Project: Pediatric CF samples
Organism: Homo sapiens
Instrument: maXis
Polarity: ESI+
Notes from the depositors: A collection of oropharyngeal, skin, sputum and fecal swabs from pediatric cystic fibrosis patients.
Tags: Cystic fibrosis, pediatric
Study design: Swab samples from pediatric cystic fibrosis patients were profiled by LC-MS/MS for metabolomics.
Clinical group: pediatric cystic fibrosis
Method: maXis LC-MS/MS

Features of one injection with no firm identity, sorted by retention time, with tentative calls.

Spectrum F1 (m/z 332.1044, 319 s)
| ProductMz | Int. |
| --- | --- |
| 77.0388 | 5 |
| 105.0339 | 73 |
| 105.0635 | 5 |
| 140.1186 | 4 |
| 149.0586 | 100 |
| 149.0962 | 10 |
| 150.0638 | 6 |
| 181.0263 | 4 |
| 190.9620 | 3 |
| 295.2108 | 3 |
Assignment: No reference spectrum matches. Formula: undetermined. Small ions: 149.0962 C10H13O+, 77.0388 C6H5+.

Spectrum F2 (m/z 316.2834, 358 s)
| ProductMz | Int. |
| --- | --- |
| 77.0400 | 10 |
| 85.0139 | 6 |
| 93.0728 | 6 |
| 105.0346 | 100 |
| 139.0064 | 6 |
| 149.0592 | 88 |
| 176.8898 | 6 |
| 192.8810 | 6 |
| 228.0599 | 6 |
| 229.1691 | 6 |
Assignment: Best ion formula, uncertain: C18H38NO3+.

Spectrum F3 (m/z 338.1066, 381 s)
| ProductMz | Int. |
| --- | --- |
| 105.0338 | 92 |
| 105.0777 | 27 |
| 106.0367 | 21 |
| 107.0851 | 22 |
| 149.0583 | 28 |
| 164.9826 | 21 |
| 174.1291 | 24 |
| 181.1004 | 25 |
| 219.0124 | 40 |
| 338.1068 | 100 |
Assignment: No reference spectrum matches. Formula: undetermined. Small ions: 107.0851 C8H11+.

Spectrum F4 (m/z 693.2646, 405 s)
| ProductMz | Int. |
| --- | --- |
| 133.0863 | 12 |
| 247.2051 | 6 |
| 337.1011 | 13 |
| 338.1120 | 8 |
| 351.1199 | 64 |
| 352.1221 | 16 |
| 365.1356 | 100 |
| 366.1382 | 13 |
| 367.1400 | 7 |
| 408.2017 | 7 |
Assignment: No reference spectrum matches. Formula: undetermined. Small ions: 133.0863 C6H13O3+.

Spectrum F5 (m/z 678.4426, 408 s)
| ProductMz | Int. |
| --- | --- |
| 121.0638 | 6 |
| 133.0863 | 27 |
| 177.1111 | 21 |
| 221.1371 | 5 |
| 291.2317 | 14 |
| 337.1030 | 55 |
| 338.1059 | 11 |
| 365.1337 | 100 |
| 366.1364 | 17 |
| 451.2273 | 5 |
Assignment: Best ion formula, uncertain: C34H64NO12+. The call may need more than this one scan.

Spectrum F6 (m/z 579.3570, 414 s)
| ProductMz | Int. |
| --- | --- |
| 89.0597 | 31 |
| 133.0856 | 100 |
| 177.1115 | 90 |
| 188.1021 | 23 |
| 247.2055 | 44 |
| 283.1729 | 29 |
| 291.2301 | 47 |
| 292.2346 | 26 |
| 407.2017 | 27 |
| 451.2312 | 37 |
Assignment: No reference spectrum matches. Formula: undetermined. Small ions: 133.0856 C6H13O3+, 89.0597 C4H9O2+. Commonly read as 133.0856 (polyethylene glycol unit), 89.0597 (polyethylene glycol unit), though other structures fit.

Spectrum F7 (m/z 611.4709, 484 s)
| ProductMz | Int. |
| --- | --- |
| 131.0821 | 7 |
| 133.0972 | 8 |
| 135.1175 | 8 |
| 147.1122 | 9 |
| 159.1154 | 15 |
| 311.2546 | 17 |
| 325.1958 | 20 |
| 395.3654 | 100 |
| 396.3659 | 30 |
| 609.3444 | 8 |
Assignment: Best ion formula, uncertain: C35H64NO7+. The selected precursor is its M+1 isotope peak.

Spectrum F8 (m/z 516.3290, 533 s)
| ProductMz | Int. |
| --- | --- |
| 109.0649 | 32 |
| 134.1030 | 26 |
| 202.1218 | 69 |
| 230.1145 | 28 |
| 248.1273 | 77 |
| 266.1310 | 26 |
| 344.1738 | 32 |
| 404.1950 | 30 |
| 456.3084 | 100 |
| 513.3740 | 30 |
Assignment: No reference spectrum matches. Formula: undetermined. Precursor loses C2H4O2 to 456.3084. Small ions: 109.0649 C7H9O+.

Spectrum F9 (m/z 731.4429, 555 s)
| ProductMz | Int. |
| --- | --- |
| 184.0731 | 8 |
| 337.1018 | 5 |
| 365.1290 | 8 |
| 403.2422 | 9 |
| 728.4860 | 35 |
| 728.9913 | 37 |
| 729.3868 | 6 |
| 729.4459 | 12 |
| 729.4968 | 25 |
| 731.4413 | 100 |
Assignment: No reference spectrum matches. Formula: undetermined.

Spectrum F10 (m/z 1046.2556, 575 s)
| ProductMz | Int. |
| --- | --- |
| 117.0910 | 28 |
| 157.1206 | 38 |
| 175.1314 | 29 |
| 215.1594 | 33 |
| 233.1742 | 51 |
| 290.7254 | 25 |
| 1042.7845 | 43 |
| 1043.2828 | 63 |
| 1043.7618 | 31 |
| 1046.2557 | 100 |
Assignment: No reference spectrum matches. Formula: undetermined. Small ions: 117.0910 C6H13O2+.

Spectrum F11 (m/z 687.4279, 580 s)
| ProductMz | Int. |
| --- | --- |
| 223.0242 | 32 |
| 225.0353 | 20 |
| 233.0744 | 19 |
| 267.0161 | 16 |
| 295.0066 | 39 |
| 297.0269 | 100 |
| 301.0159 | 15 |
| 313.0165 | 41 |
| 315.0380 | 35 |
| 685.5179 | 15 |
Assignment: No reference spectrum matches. Formula: undetermined.

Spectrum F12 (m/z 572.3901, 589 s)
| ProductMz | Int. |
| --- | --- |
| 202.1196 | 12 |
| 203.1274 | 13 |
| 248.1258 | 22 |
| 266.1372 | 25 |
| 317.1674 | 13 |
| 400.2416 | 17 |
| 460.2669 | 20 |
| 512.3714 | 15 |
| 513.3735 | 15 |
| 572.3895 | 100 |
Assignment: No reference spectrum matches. Formula: undetermined. Precursor loses C2H4O2 to 512.3714.

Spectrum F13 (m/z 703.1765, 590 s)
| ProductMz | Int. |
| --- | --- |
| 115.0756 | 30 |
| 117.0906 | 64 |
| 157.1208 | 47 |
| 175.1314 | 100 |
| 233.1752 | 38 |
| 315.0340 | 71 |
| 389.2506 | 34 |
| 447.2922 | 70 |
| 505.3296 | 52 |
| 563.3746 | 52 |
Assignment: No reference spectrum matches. Formula candidates: C32H37BrFN4O8+ (score 0.81, explains 72%). Top candidate: [M+H]+ of C32H36BrFN4O8. Under C32H37BrFN4O8+: assigned ions: 447.2922 C28H36FN4+, 117.0906 C6H13O2+, 115.0756 C6H11O2+.

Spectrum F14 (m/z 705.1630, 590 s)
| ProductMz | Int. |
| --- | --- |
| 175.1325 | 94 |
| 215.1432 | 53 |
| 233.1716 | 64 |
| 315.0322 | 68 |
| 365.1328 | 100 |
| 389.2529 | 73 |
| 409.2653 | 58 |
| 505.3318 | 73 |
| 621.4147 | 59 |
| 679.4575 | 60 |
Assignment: Best ion formula, uncertain: C30H34NaO18+. Some main peaks are unassigned, so the spectrum may be mixed.

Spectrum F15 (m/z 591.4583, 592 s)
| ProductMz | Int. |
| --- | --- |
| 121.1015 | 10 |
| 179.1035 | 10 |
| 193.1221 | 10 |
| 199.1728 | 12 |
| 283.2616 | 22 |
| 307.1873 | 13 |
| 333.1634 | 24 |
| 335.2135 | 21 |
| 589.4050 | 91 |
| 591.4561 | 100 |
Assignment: Best ion formula, uncertain: C34H64NaO6+. This scan alone may not settle the call.

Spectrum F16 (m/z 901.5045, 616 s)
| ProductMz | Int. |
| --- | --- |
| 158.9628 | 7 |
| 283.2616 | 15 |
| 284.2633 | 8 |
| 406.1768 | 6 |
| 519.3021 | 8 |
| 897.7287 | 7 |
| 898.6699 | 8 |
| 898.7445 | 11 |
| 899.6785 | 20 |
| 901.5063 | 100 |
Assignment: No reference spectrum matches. Formula: undetermined.

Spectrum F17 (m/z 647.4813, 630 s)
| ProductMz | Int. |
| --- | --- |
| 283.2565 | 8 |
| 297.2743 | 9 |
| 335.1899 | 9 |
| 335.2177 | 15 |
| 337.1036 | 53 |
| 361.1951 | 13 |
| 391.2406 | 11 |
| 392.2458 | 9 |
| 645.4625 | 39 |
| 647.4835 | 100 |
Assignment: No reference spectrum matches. Formula: undetermined.

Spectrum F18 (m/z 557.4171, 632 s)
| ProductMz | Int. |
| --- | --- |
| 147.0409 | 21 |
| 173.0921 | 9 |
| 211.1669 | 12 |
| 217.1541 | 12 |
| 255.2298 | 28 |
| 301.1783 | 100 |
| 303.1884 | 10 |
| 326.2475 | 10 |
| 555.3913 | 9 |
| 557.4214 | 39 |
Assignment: Best ion formula, uncertain: C35H57O5+. Confidence 0.61.
Possible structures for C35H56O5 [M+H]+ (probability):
  Hericene A, CCCCCCCCCCCCCCCC(=O)OCc1cc(OC)c(CC=C(C)CCC=C(C)C)c(O)c1C=O (13%)
  not listed (87%)
Peak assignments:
  255.2298 = C16H31O2+
  301.1783 = C19H25O3+
  557.4214 = precursor

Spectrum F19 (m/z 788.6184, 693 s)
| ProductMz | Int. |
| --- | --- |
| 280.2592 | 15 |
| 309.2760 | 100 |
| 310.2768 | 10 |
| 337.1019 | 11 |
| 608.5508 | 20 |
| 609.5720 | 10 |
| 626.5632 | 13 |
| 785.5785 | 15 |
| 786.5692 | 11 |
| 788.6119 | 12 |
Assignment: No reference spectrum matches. Formula: undetermined.

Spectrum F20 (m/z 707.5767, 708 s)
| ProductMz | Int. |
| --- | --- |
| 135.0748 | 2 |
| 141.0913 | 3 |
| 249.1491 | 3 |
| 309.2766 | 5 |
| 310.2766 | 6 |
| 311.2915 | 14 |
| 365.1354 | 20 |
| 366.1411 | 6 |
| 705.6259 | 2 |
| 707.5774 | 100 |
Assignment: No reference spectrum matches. Formula: undetermined. Small ions: 141.0913 C8H13O2+.

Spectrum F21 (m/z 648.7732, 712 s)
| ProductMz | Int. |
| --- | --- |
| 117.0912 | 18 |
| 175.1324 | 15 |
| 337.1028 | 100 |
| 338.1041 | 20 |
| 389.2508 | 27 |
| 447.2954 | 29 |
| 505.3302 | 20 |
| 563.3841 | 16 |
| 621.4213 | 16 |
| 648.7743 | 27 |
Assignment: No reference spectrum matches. Formula: undetermined. Small ions: 117.0912 C6H13O2+.

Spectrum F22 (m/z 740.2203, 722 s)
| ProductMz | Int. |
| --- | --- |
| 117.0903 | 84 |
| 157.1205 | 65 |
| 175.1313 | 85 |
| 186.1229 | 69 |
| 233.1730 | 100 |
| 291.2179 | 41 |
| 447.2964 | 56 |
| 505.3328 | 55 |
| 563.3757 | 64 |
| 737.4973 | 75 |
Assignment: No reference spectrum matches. Formula: undetermined.

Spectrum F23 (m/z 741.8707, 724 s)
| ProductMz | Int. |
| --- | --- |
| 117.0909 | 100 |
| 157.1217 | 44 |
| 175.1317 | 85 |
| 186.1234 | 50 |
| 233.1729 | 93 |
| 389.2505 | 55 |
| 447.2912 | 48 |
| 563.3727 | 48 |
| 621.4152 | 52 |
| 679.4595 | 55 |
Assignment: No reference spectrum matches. Formula: undetermined. Small ions: 117.0909 C6H13O2+.

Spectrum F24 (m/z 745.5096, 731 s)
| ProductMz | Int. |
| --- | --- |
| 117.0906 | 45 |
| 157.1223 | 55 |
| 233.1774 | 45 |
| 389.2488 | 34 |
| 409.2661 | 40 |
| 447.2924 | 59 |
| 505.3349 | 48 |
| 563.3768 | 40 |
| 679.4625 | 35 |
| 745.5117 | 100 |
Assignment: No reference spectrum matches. Formula: undetermined. Small ions: 157.1223 C9H17O2+, 117.0906 C6H13O2+.

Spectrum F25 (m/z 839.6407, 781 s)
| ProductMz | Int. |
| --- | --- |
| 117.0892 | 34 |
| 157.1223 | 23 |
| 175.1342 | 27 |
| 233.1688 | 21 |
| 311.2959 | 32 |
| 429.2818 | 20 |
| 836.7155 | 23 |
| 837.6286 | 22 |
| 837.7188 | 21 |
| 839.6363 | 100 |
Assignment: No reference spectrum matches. Formula: undetermined. Small ions: 157.1223 C9H17O2+.

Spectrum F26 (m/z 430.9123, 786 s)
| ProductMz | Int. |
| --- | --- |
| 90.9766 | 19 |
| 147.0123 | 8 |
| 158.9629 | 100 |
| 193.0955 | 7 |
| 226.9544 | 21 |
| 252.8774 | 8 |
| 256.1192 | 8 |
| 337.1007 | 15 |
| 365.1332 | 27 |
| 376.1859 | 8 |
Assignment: Likely inorganic or metal-containing ion. Confidence 0.80.

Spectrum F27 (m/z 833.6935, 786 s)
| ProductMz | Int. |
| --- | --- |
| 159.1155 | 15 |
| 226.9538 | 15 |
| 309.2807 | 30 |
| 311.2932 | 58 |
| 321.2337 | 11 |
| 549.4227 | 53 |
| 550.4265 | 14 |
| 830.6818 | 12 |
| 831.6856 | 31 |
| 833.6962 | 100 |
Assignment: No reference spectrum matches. Formula: undetermined. Small ions: 159.1155 C12H15+.
